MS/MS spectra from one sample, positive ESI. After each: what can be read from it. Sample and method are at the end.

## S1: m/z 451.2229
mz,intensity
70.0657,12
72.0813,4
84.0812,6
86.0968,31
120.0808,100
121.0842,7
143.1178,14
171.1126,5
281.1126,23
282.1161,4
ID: Ion formula probably C18H35N4O7S+. This ion alone may not settle the call. Estimated probability 0.82. Observed at 2.3 min.
Annotated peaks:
171.1126 = C8H15N2O2+
143.1178 = C7H15N2O+
120.0808 = C8H10N+
86.0968 = C5H12N+
84.0812 = C5H10N+
72.0813 = C4H10N+
70.0657 = C4H8N+

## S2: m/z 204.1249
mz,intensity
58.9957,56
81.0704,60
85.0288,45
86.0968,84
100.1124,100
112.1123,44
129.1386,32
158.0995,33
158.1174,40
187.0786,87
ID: Ion formula probably C9H18NO4+. Estimated probability 0.87. Observed at 2.3 min.
Annotated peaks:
158.1174 = C8H16NO2+ (CH2O2 lost)
112.1123 = C7H14N+ (C2H4O4 lost)
100.1124 = C6H14N+
86.0968 = C5H12N+
85.0288 = C4H5O2+
81.0704 = C6H9+

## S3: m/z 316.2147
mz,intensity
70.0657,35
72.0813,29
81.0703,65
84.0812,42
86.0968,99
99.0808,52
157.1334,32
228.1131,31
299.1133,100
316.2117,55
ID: By mass alone: 99.0808 C6H11O+, 86.0968 C5H12N+, 84.0812 C5H10N+, 81.0703 C6H9+, 72.0813 C4H10N+, 70.0657 C4H8N+. Often a marker: 86.0968 (leucine or isoleucine immonium), 84.0812 (lysine or pipecolate immonium), 70.0657 (proline immonium); isomers are possible. No confident formula. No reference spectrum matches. Observed at 2.3 min.

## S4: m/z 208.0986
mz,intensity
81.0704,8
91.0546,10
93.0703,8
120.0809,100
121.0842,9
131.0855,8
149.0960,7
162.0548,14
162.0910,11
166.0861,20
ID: By mass alone: 131.0855 C10H11+, 120.0809 C8H10N+, 93.0703 C7H9+, 91.0546 C7H7+, 81.0704 C6H9+. Often a marker: 120.0809 (phenylalanine immonium); isomers are possible. No confident formula. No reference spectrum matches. Observed at 2.4 min.

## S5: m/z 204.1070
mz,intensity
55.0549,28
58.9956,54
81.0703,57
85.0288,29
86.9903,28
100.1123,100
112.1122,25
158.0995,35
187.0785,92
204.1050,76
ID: By mass alone: 112.1122 C7H14N+, 100.1123 C6H14N+, 85.0288 C4H5O2+, 81.0703 C6H9+, 55.0549 C4H7+. No confident formula. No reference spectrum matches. Observed at 2.4 min.

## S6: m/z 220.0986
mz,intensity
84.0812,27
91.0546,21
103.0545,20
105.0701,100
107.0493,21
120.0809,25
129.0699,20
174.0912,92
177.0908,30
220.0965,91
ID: Ion formula probably C12H14NO3+. Estimated probability 0.84. Observed at 2.4 min.
Annotated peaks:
220.0965 = precursor
177.0908 = C11H13O2+ (HNCO lost)
174.0912 = C11H12NO+ (CH2O2 lost)
129.0699 = C10H9+ (C2H5NO3 lost)
120.0809 = C8H10N+
107.0493 = C7H7O+
105.0701 = C8H9+
103.0545 = C8H7+
91.0546 = C7H7+
84.0812 = C5H10N+

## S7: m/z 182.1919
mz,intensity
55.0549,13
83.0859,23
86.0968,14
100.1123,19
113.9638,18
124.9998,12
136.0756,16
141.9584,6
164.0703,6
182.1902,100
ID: Ion formula probably C12H24N+. Observed at 2.4 min.

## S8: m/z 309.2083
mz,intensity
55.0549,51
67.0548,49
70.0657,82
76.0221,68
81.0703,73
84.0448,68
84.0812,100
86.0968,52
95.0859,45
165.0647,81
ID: By mass alone: 95.0859 C7H11+, 86.0968 C5H12N+, 84.0812 C5H10N+, 84.0448 C4H6NO+, 81.0703 C6H9+, 70.0657 C4H8N+, 67.0548 C5H7+, 55.0549 C4H7+. Often a marker: 86.0968 (leucine or isoleucine immonium), 84.0812 (lysine or pipecolate immonium), 84.0448 (glutamate or glutamine fragment); isomers are possible. No confident formula. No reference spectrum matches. Observed at 2.4 min.

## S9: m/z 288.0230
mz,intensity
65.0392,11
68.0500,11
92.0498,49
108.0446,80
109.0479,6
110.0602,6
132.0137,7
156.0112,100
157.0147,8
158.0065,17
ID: By mass alone: 108.0446 C6H6NO+, 68.0500 C4H6N+, 65.0392 C5H5+. No confident formula. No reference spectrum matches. Observed at 2.4 min.

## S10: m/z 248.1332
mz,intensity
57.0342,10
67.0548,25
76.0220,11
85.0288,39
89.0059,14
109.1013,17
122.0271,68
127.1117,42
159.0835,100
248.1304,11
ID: By mass alone: 109.1013 C8H13+, 85.0288 C4H5O2+, 67.0548 C5H7+, 57.0342 C3H5O+. No confident formula. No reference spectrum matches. Observed at 2.4 min.

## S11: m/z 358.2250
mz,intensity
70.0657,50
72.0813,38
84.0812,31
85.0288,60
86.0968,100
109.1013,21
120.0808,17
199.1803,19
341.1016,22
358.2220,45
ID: By mass alone: 120.0808 C8H10N+, 109.1013 C8H13+, 86.0968 C5H12N+, 85.0288 C4H5O2+, 84.0812 C5H10N+, 72.0813 C4H10N+, 70.0657 C4H8N+. Often a marker: 120.0808 (phenylalanine immonium), 86.0968 (leucine or isoleucine immonium), 84.0812 (lysine or pipecolate immonium); isomers are possible. No confident formula. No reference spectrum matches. Observed at 2.4 min.

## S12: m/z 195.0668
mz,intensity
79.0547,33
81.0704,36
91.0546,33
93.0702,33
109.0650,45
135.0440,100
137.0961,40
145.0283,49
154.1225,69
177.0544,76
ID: By mass alone: 109.0650 C7H9O+, 93.0702 C7H9+, 91.0546 C7H7+, 81.0704 C6H9+, 79.0547 C6H7+. Often a marker: 91.0546 (benzyl or tropylium); isomers are possible. No confident formula. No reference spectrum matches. Observed at 2.4 min.

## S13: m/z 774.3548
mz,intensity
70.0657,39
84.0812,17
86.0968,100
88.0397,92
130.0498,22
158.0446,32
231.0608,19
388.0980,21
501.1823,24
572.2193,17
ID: Ion C32H52N7O15+, likely [M+H]+ of C32H51N7O15; structure open. A better scan would help confirm this. Estimated probability 0.72. Observed at 2.4 min.
Annotated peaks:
231.0608 = C8H11N2O6+
158.0446 = C6H8NO4+
130.0498 = C5H8NO3+
88.0397 = C3H6NO2+
86.0968 = C5H12N+
84.0812 = C5H10N+
70.0657 = C4H8N+

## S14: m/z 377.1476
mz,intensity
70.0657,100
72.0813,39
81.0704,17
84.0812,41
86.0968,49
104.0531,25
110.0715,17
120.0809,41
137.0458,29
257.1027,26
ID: By mass alone: 120.0809 C8H10N+, 110.0715 C5H8N3+, 86.0968 C5H12N+, 84.0812 C5H10N+, 81.0704 C6H9+, 72.0813 C4H10N+, 70.0657 C4H8N+. Often a marker: 120.0809 (phenylalanine immonium), 110.0715 (histidine immonium), 86.0968 (leucine or isoleucine immonium); isomers are possible. Candidate ion formulas, none certain: C14H25N4O6S+ 0.24. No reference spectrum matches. Observed at 2.4 min.

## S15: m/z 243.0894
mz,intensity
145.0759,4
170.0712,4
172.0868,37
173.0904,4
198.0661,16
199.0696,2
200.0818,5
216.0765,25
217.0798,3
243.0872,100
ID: Likely lumichrome, Cc1cc2nc3[nH]c(=O)[nH]c(=O)c3nc2cc1C (C12H10N4O2, [M+H]+). Class: Pteridines and derivatives. Estimated probability 0.88. Observed at 2.4 min.
Annotated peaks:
243.0872 = precursor
216.0765 = C11H10N3O2+ (HCN lost)
200.0818 = C11H10N3O+ (HNCO lost)
198.0661 = C11H8N3O+ (CH3NO lost)
172.0868 = C10H10N3+ (C2HNO2 lost)
170.0712 = C10H8N3+ (C2H3NO2 lost)
145.0759 = C9H9N2+ (C3H2N2O2 lost)
Chance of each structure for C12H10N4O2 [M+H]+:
lumichrome, Cc1cc2nc3[nH]c(=O)[nH]c(=O)c3nc2cc1C 88%
other 12%

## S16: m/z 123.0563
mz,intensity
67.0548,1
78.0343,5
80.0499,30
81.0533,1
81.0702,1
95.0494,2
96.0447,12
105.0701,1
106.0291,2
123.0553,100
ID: Precursor loses HCN to 96.0447, HNCO to 80.0499, CH3NO to 78.0343. By mass alone: 96.0447 C5H6NO+, 95.0494 C6H7O+, 80.0499 C5H6N+, 78.0343 C5H4N+. No confident formula. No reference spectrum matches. Observed at 2.4 min.

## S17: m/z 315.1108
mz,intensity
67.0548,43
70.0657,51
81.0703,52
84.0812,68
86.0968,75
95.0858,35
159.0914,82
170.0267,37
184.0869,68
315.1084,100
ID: By mass alone: 159.0914 C10H11N2+, 95.0858 C7H11+, 86.0968 C5H12N+, 84.0812 C5H10N+, 81.0703 C6H9+, 70.0657 C4H8N+, 67.0548 C5H7+. Often a marker: 159.0914 (tryptophan immonium), 86.0968 (leucine or isoleucine immonium), 84.0812 (lysine or pipecolate immonium); isomers are possible. No confident formula. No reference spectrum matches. Observed at 2.4 min.

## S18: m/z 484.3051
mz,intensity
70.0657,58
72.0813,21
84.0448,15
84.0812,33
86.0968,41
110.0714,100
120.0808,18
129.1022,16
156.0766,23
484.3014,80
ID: By mass alone: 156.0766 C6H10N3O2+, 120.0808 C8H10N+, 110.0714 C5H8N3+, 86.0968 C5H12N+, 84.0812 C5H10N+, 84.0448 C4H6NO+, 72.0813 C4H10N+, 70.0657 C4H8N+. Often a marker: 120.0808 (phenylalanine immonium), 110.0714 (histidine immonium), 84.0812 (lysine or pipecolate immonium); isomers are possible. No confident formula. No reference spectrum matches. Observed at 2.4 min.

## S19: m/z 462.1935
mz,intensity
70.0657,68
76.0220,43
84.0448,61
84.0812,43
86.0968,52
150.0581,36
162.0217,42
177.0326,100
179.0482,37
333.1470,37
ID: Ion C19H32N3O8S+, likely [M+H]+ of C19H31N3O8S; structure open. Class: Carboxylic acids and derivatives. Estimated probability 0.82. Observed at 2.4 min.
Annotated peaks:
333.1470 = C14H25N2O5S+
177.0326 = C5H9N2O3S+
162.0217 = C5H8NO3S+
150.0581 = C5H12NO2S+
86.0968 = C5H12N+
84.0812 = C5H10N+
84.0448 = C4H6NO+
76.0220 = C2H6NS+
70.0657 = C4H8N+
Chance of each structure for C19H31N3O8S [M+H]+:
CCCCCC1OC(=O)CC1SCC(NC(=O)CCC(N)C(=O)O)C(=O)NCC(=O)O (in silico) 8%
CCCCC=CC(CC(=O)O)SCC(NC(=O)CCC(N)C(=O)O)C(=O)NCC(=O)O (in silico) 3%
other 89%

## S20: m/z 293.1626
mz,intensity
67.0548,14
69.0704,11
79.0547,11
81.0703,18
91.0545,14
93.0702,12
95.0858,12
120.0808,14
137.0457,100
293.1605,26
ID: By mass alone: 120.0808 C8H10N+, 95.0858 C7H11+, 93.0702 C7H9+, 91.0545 C7H7+, 81.0703 C6H9+, 79.0547 C6H7+, 69.0704 C5H9+, 67.0548 C5H7+. No confident formula. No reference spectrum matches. Observed at 2.4 min.

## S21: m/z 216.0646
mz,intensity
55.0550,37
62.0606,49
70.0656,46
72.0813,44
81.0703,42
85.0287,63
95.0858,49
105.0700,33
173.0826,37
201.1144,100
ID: Ion formula probably C5H15NO6P+. The call may need more than this one scan. Estimated probability 0.68. Observed at 2.4 min.
Annotated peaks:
85.0287 = C4H5O2+
72.0813 = C4H10N+
70.0656 = C4H8N+
62.0606 = C2H8NO+
55.0550 = C4H7+

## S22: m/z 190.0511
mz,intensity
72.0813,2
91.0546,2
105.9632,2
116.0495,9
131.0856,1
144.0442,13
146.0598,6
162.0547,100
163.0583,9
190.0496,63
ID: Likely Kynurenic acid, O=C(O)c1cc(=O)c2ccccc2[nH]1 (C10H7NO3, [M+H]+). Class: Quinolines and derivatives. Estimated probability 0.79. Observed at 2.4 min.
Annotated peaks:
190.0496 = precursor
162.0547 = C9H8NO2+ (CO lost)
146.0598 = C9H8NO+ (CO2 lost)
144.0442 = C9H6NO+ (CH2O2 lost)
116.0495 = C8H6N+ (C2H2O3 lost)
Chance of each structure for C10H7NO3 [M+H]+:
Kynurenic acid, O=C(O)c1cc(=O)c2ccccc2[nH]1 79%
8-hydroxy-2-quinolinecarboxylic acid, O=C(O)c1ccc2cccc(O)c2n1 5%
other 16%

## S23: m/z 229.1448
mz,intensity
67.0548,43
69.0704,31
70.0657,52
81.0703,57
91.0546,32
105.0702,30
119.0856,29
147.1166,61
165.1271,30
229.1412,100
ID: Candidate ion formulas, none certain: C13H17N4+ 0.87. Top candidate: [M+H]+ of C13H16N4. Assuming C13H17N4+: main product ions: 147.1166 C11H15+, 119.0856 C9H11+, 105.0702 C8H9+, 91.0546 C7H7+, 81.0703 C6H9+, 70.0657 C4H8N+, 69.0704 C5H9+, 67.0548 C5H7+. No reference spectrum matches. Observed at 2.4 min.

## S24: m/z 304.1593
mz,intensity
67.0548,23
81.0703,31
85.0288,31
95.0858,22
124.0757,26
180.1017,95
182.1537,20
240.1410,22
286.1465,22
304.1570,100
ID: Candidate ion formulas, none certain: C14H26NO4S+ 0.68. Top candidate: [M+H]+ of C14H25NO4S. Assuming C14H26NO4S+: main product ions: 286.1465 C14H24NO3S+, 240.1410 C13H22NOS+, 182.1537 C11H20NO+, 180.1017 C10H14NO2+, 124.0757 C7H10NO+, 95.0858 C7H11+, 85.0288 C4H5O2+, 81.0703 C6H9+, 67.0548 C5H7+. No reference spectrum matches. Observed at 2.4 min.

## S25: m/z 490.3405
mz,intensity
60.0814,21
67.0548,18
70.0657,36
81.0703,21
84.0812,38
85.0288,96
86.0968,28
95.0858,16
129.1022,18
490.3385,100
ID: By mass alone: 95.0858 C7H11+, 86.0968 C5H12N+, 85.0288 C4H5O2+, 84.0812 C5H10N+, 81.0703 C6H9+, 70.0657 C4H8N+, 67.0548 C5H7+, 60.0814 C3H10N+. Often a marker: 86.0968 (leucine or isoleucine immonium), 85.0288 (the acylcarnitine marker), 84.0812 (lysine or pipecolate immonium); isomers are possible. No confident formula. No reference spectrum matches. Observed at 2.4 min.

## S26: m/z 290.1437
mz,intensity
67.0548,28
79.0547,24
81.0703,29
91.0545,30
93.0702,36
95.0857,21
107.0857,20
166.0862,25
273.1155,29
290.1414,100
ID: Ion formula probably C13H24NO4S+. Estimated probability 0.64. Observed at 2.4 min.
Annotated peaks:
290.1414 = precursor
273.1155 = C13H21O4S+ (NH3 lost)
166.0862 = C9H12NO2+
107.0857 = C8H11+
95.0857 = C7H11+
93.0702 = C7H9+
91.0545 = C7H7+
81.0703 = C6H9+
79.0547 = C6H7+
67.0548 = C5H7+

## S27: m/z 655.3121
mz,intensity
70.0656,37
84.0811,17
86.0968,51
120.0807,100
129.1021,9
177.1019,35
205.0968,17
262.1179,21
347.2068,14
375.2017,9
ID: [M+H]+ of C32H42N6O9; a weak lead is CC(C)CC(NC(=O)CNC(=O)C(Cc1ccccc1)NC(=O)CN)C(=O)NC(Cc1ccccc1)C(=O)NC(CC(=O)O)C(=O)O or something close to it. Class: Polypeptides. Estimated probability 0.52. Observed at 2.4 min.
Annotated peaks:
205.0968 = C11H13N2O2+
177.1019 = C10H13N2O+
129.1021 = C6H13N2O+
120.0807 = C8H10N+
86.0968 = C5H12N+
84.0811 = C5H10N+
70.0656 = C4H8N+
Chance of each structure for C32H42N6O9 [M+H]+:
CC(C)CC(NC(=O)CNC(=O)C(Cc1ccccc1)NC(=O)CN)C(=O)NC(Cc1ccccc1)C(=O)NC(CC(=O)O)C(=O)O 35%
CCC(C)C(NC(=O)CNC(=O)C(Cc1ccccc1)NC(=O)CN)C(=O)NC(Cc1ccccc1)C(=O)NC(CC(=O)O)C(=O)O (in silico) 3%
other 62%

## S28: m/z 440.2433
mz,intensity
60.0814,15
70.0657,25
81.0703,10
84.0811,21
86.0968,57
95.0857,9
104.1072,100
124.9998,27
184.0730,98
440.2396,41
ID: A weak lead: PC 11:0, C19H38NO8P, [M+H]+. Estimated probability 0.92. Observed at 2.4 min.
Annotated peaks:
440.2396 = precursor
184.0730 = C5H15NO4P+
124.9998 = C2H6O4P+
104.1072 = C5H14NO+
95.0857 = C7H11+
86.0968 = C5H12N+
84.0811 = C5H10N+
81.0703 = C6H9+
70.0657 = C4H8N+
60.0814 = C3H10N+

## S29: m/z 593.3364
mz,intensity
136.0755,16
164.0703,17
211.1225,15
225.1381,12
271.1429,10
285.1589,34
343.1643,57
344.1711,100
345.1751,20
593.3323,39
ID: Ion formula probably C33H45N4O6+. A better scan would help confirm this. Estimated probability 0.66. Observed at 2.4 min.
Annotated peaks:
593.3323 = precursor
344.1711 = C14H24N4O6+•
343.1643 = C19H23N2O4+
285.1589 = C17H21N2O2+
271.1429 = C13H21NO5+•
225.1381 = C15H17N2+
211.1225 = C14H15N2+
164.0703 = C9H10NO2+
136.0755 = C8H10NO+
Chance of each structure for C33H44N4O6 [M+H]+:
CCC1=C(C)C(CC2=NC(=Cc3[nH]c(CC4NC(=O)C(C)C4CC)c(C)c3CCC(=O)O)C(CCC(=O)O)=C2C)NC1=O (in silico) 10%
other 90%

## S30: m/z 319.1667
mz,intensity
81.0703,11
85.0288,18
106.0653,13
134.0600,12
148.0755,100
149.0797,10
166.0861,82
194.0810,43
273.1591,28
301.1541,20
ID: Ion C17H23N2O4+, likely [M+H]+ of C17H22N2O4; structure open. Estimated probability 0.87. Observed at 2.5 min.
Annotated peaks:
301.1541 = C17H21N2O3+ (H2O lost)
273.1591 = C16H21N2O2+ (CH2O2 lost)
194.0810 = C10H12NO3+
166.0861 = C9H12NO2+
148.0755 = C9H10NO+
134.0600 = C8H8NO+
106.0653 = C7H8N+
85.0288 = C4H5O2+
81.0703 = C6H9+

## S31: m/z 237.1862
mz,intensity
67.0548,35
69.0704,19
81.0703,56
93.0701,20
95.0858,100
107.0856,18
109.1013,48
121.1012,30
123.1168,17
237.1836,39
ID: By mass alone: 123.1168 C9H15+, 121.1012 C9H13+, 109.1013 C8H13+, 107.0856 C8H11+, 95.0858 C7H11+, 93.0701 C7H9+, 81.0703 C6H9+, 69.0704 C5H9+, 67.0548 C5H7+. No confident formula. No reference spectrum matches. Observed at 2.5 min.

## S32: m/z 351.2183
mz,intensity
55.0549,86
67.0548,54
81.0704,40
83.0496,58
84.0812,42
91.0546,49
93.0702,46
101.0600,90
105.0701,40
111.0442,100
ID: By mass alone: 105.0701 C8H9+, 101.0600 C5H9O2+, 93.0702 C7H9+, 91.0546 C7H7+, 84.0812 C5H10N+, 83.0496 C5H7O+, 81.0704 C6H9+, 67.0548 C5H7+, 55.0549 C4H7+. Often a marker: 91.0546 (benzyl or tropylium), 84.0812 (lysine or pipecolate immonium); isomers are possible. No confident formula. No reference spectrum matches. Observed at 2.5 min.

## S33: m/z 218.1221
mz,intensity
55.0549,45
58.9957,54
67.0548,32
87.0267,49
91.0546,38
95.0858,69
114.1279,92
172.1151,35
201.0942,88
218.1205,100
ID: Ion C10H20NO2S+, likely [M+H]+ of C10H19NO2S; structure open. Estimated probability 0.76. Observed at 2.5 min.
Annotated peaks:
218.1205 = precursor
201.0942 = C10H17O2S+ (NH3 lost)
172.1151 = C9H18NS+ (CH2O2 lost)
114.1279 = C7H16N+
95.0858 = C7H11+
91.0546 = C7H7+
87.0267 = C4H7S+
67.0548 = C5H7+
58.9957 = C2H3S+
55.0549 = C4H7+

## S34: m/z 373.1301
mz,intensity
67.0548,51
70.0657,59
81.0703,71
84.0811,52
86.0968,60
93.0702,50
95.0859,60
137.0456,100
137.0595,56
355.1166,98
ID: By mass alone: 95.0859 C7H11+, 93.0702 C7H9+, 86.0968 C5H12N+, 84.0811 C5H10N+, 81.0703 C6H9+, 70.0657 C4H8N+, 67.0548 C5H7+. Often a marker: 86.0968 (leucine or isoleucine immonium), 84.0811 (lysine or pipecolate immonium), 70.0657 (proline immonium); isomers are possible. No confident formula. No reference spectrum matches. Observed at 2.5 min.

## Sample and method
Sample origin: Mus musculus
Acquired on: Q Exactive Plus
Preparation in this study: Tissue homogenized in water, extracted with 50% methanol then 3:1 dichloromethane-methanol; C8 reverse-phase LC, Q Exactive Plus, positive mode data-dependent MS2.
Sample: intestine segment position: B; time: 10 days of treatment; treatment: carnitine; material: large intestine tissue; health: acute Chagas disease (T. cruzi infected)
Title: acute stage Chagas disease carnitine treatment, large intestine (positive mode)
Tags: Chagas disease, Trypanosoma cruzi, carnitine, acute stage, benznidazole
